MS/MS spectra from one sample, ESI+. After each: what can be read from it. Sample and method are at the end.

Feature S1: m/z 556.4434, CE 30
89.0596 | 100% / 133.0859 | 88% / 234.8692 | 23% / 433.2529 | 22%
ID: Tentative composition C28H62NO9+. A better scan would help confirm this. Confidence 0.87. Retention 859 s.
Structure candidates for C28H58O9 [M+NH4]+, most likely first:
  24% Octaethylene glycol monododecyl ether, CCCCCCCCCCCCOCCOCCOCCOCCOCCOCCOCCOCCO
  5% CCCCCCOCCOCCOCCOCCOCCOCCOCCOCCOCCCCCC
  4% CCCCCCCOCCOCCOCCOCCOCCOCCOCCOCCOCCCCC
  67% something else
Assigned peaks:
  89.0596: C4H9O2+
  133.0859: C6H13O3+

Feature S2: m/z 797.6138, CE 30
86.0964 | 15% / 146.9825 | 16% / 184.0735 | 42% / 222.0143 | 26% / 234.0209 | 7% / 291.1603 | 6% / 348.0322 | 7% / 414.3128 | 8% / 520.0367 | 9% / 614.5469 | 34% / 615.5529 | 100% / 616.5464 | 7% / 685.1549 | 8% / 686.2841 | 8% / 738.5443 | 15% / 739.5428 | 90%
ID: Tentative composition C43H87N2NaO7P+. Retention 858 s.

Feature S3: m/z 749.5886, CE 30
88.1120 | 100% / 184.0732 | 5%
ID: Probably PC 33:0, C41H82NO8P, as [M+H]+. The selected precursor is its M+1 isotope peak. Confidence 0.89. Retention 858 s.

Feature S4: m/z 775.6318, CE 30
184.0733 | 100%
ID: Probably SM 38:1;O3, C43H88N2O7P, as [M]+. Confidence 0.85. Retention 858 s.
Assigned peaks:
  184.0733: C5H15NO4P+

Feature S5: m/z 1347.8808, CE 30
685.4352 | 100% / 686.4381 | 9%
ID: Ion formula C84H126NaO8P2+; adduct and structure open. This ion alone may not settle the call. Much of the strong signal is not assigned to this ion. Retention 856 s.

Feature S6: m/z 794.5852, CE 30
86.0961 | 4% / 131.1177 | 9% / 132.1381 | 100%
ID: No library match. Formula: undetermined. Small ions: 132.1381 C7H18NO+, 131.1177 C6H15N2O+. Retention 856 s.

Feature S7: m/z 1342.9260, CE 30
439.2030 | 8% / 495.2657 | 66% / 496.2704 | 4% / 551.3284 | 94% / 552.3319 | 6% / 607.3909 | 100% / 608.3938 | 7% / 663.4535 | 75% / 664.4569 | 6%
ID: Tentative composition C84H130NO8P2+. This ion alone may not settle the call. Much of the strong signal is not assigned to this ion. Retention 856 s.

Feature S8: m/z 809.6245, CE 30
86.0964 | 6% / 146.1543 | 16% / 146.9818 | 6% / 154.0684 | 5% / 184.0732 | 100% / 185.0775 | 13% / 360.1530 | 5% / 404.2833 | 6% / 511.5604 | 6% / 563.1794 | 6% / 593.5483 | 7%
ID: Tentative composition C47H87NO7P+. Retention 857 s.

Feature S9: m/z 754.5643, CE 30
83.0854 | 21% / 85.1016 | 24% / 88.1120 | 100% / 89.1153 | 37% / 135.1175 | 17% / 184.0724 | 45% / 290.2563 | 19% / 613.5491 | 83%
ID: Tentative composition C43H79NO7P+. The selected precursor is its M+2 isotope peak. Confidence 0.59. Retention 859 s.

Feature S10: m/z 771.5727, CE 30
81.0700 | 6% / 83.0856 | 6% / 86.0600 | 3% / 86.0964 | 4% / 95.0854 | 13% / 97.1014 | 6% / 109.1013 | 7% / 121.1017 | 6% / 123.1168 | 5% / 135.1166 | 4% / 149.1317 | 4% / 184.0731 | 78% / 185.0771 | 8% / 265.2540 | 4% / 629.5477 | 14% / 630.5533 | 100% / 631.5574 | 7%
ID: Ion formula C43H81NO8P+; adduct and structure open. Class: Glycerophospholipids. The selected precursor is its M+1 isotope peak. Confidence 0.98. Retention 857 s.

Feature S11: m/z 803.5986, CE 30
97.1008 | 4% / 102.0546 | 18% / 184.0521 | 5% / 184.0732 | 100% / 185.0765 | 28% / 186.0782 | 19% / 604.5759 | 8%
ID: Probably PC 36:2;O, C44H84NO9P, as [M+H]+. The selected precursor is its M+1 isotope peak. Confidence 0.87. Retention 858 s.

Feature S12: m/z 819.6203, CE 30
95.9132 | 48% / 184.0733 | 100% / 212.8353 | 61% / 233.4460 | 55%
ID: Tentative composition C44H88N2O9P+. This ion alone may not settle the call. Much of the strong signal is not assigned to this ion. Retention 857 s.

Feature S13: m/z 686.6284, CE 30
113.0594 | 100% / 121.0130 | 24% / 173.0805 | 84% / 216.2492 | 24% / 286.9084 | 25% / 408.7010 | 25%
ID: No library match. Ranked ion formulas (unconfirmed): C41H84NO6+, score 0.47. Small ions: 173.0805 C8H13O4+, 113.0594 C6H9O2+. Retention 859 s.

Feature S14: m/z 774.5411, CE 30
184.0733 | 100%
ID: Tentative composition C43H78NNaO7P+. This ion alone may not settle the call. Confidence 0.82. The spectrum may be mixed. Retention 857 s.

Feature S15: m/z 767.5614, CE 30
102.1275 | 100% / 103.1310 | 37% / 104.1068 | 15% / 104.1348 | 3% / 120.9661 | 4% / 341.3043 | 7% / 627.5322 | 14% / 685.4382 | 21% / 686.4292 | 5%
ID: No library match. Formula: undetermined. Small ions: 104.1068 C5H14NO+, 102.1275 C6H16N+. Retention 858 s.

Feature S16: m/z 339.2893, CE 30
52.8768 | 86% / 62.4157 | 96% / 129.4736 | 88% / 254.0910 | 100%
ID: Tentative composition C21H39O3+. A better scan would help confirm this. Much of the strong signal is not assigned to this ion. Retention 857 s.

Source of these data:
Species: Caenorhabditis elegans
MS platform: Thermo Orbitrap ID-X Tribrid
Sample metadata: genotype: osm-8(dr170) mutant; material: whole worms (day 1 adults); medium: NGM plates with OP50, 51 mM NaCl; time: day 1 adult; method: positive mode lipidomics, C18; chromatography: Reversed phase; Thermo Accucore Vanquish C18+ UHPLC (100 x 2.1mm, 1.5um)
Study: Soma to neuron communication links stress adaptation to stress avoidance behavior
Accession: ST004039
